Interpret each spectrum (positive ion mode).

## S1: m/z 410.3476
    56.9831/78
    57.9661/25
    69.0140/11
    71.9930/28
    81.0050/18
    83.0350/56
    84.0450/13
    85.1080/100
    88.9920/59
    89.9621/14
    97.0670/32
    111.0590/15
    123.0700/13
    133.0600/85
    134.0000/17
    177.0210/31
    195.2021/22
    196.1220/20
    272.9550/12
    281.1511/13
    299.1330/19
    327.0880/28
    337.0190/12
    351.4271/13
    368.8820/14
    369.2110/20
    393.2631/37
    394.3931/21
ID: Ion formula C21H48NO6+; adduct and structure open. A better scan would help confirm this. Some main peaks are unassigned, so the spectrum may be mixed. tR 888 s.

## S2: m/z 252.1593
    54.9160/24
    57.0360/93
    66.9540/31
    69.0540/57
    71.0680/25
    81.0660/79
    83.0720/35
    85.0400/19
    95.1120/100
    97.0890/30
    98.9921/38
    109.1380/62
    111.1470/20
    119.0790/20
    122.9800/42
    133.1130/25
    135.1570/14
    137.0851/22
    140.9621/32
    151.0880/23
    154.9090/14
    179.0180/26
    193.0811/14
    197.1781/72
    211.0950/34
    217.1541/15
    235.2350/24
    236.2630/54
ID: Tentative composition C14H22NO3+. Some main peaks are unassigned, so the spectrum may be mixed. tR 886 s.

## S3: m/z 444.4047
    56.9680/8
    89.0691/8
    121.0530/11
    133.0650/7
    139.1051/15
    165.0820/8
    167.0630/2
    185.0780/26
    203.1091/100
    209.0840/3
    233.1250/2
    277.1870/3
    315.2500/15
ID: Ion formula C26H54NO4+; adduct and structure open. A better scan would help confirm this. Some main peaks are unassigned, so the spectrum may be mixed. tR 888 s.

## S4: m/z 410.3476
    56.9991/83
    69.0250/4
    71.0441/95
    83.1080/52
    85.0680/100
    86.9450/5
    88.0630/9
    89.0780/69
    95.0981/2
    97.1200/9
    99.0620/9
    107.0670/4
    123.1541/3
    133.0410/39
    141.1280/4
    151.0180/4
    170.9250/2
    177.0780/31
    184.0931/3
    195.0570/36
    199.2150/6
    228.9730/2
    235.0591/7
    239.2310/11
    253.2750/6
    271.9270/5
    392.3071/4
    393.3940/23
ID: Ion formula C21H48NO6+; adduct and structure open. A better scan would help confirm this. Some main peaks are unassigned, so the spectrum may be mixed. tR 886 s.

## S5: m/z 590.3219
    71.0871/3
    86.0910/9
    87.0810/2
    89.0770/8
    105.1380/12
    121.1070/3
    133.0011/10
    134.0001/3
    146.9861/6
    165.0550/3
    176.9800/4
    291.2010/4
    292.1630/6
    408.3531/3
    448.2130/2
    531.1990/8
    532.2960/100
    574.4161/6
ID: Tentative composition C30H50NNaO7P+. A better scan would help confirm this. tR 886 s.

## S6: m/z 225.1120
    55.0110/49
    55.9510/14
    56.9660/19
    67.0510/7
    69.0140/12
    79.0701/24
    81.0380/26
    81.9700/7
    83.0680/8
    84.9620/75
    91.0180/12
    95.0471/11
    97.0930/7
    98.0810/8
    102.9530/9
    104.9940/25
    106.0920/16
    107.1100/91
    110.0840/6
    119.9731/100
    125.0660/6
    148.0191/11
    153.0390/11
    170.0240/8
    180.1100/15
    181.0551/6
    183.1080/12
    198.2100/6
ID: Ion formula C12H17O4+; adduct and structure open. A better scan would help confirm this. Some main peaks are unassigned, so the spectrum may be mixed. tR 887 s.

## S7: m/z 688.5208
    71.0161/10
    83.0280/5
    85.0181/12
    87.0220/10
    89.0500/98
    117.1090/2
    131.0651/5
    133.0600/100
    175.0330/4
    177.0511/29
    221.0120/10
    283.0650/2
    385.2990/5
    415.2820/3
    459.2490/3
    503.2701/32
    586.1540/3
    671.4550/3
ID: Tentative composition C34H74NO12+. A better scan would help confirm this. Some main peaks are unassigned, so the spectrum may be mixed. tR 888 s.

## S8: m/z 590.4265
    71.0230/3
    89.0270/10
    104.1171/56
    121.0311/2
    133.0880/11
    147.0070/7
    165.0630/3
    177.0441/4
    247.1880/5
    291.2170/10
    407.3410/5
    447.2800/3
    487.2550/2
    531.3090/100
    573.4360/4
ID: Ion formula C31H60NO9+; adduct and structure open. A better scan would help confirm this. Some main peaks are unassigned, so the spectrum may be mixed. tR 886 s.

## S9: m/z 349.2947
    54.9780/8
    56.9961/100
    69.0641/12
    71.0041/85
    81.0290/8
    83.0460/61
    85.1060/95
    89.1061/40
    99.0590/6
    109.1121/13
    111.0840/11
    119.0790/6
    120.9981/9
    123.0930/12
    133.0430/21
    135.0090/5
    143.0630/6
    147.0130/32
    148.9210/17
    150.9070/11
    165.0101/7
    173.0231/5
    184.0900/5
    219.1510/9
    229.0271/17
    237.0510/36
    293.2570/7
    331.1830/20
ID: Ion formula C19H41O5+; adduct and structure open. A better scan would help confirm this. Some main peaks are unassigned, so the spectrum may be mixed. tR 888 s.

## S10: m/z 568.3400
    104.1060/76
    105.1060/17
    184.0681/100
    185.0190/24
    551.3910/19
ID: Tentative composition C30H51NO7P+. Some main peaks are unassigned, so the spectrum may be mixed. tR 886 s.

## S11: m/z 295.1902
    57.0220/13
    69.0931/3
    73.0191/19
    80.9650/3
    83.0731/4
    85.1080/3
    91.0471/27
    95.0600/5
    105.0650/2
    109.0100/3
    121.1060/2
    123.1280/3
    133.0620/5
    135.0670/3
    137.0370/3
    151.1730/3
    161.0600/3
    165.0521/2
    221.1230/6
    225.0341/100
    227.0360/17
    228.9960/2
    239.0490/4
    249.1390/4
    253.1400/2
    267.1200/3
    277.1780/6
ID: Likely siloxane background ion. A better scan would help confirm this. tR 888 s.

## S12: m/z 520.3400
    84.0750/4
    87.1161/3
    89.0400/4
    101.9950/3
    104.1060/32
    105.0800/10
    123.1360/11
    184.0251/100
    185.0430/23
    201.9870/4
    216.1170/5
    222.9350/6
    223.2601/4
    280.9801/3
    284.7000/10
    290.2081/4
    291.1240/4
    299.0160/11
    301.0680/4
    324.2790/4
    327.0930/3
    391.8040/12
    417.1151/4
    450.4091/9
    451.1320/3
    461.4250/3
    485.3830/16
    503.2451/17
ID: Tentative composition C26H51NO7P+. tR 887 s.

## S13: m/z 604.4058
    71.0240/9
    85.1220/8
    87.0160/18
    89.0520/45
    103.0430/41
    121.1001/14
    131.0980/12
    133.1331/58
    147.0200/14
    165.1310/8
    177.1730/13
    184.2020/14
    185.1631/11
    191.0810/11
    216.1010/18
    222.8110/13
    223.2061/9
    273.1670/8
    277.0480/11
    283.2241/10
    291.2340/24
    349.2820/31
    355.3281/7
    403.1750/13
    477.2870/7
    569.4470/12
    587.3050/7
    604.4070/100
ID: Unassigned. tR 888 s.

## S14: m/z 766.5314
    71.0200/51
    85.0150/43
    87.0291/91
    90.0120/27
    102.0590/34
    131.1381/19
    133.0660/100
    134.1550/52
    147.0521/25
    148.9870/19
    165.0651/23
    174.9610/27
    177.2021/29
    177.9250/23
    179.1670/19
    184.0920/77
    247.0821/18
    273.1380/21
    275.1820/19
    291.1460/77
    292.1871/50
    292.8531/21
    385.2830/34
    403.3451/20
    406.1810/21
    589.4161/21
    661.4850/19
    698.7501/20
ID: Tentative composition C39H76NO13+. A better scan would help confirm this. tR 888 s.

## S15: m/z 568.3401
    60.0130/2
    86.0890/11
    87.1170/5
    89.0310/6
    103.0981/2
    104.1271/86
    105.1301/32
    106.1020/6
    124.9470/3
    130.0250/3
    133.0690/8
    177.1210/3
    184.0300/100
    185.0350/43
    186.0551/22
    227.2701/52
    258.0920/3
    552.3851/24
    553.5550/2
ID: Tentatively the lipid LPC 22:6 (C30H50NO7P, [M+H]+). Some main peaks are unassigned, so the spectrum may be mixed. tR 887 s.

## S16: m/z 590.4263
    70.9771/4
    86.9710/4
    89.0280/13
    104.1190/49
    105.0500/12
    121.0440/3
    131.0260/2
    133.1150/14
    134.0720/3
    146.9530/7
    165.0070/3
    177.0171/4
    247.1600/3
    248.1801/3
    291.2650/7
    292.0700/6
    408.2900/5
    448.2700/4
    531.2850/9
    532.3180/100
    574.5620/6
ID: Ion formula C31H60NO9+; adduct and structure open. A better scan would help confirm this. Some main peaks are unassigned, so the spectrum may be mixed. tR 888 s.

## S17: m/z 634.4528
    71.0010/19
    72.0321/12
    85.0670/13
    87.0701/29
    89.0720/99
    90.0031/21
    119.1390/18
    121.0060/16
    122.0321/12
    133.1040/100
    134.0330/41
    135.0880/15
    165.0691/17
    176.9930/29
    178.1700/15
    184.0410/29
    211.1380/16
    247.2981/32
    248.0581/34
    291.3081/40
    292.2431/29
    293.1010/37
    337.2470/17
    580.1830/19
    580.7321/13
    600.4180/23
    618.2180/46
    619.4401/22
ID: Ion formula C33H64NO10+; adduct and structure open. A better scan would help confirm this. Some main peaks are unassigned, so the spectrum may be mixed. tR 887 s.

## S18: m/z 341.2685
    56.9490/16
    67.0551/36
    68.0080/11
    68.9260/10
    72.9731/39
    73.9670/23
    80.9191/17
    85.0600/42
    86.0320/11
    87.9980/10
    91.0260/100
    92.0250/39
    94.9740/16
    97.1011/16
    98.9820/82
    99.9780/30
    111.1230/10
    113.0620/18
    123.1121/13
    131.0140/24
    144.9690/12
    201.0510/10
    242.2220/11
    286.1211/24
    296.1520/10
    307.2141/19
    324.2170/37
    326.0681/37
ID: Ion formula C20H37O4+; adduct and structure open. A better scan would help confirm this. Some main peaks are unassigned, so the spectrum may be mixed. tR 887 s.

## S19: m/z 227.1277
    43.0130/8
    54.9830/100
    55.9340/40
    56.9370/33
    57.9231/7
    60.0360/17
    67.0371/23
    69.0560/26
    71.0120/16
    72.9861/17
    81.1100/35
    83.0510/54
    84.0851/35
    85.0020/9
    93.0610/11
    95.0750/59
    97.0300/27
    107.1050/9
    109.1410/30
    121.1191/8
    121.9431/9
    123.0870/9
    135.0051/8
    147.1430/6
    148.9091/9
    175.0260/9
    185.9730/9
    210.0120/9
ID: Tentative composition C12H19O4+. Some main peaks are unassigned, so the spectrum may be mixed. tR 887 s.

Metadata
Organism: Homo sapiens
Mass spectrometer: Orbitrap Eclipse
This injection: method: MS/MS in quadrupole linear ion trap; material: plasma (NIST SRM 1950 reference material)
Project: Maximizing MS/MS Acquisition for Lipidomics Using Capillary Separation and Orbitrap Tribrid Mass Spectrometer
Tags: lipidomics, nanoLC, tribrid instrument
Accession: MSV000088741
